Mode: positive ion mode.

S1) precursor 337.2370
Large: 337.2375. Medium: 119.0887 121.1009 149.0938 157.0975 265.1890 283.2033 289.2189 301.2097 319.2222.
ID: Ion formula C20H33O4+; adduct and structure open. tR 14.4 min.

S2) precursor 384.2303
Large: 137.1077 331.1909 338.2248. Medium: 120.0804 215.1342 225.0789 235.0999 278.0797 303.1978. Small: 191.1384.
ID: Tentative formulas, best first: C19H34N3O3S+, score 0.46. Losses from the precursor: CH2O2 to 338.2248. Low-mass fragments fit 137.1077 C8H13N2+, 120.0804 C8H10N+. tR 14.4 min.

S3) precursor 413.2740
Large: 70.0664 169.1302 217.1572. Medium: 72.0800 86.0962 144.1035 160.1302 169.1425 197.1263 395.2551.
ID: Low-mass fragments fit 86.0962 C5H12N+, 72.0800 C4H10N+. tR 14.4 min.

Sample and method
Source given for the study: vinegar
Acquired on: Agilent 5977B,  TripleTOF5600
Material: commercial vinegar
Title: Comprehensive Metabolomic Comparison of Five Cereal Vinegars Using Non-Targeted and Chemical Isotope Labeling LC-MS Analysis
Keywords: GC-MS, LC-MS
Accession: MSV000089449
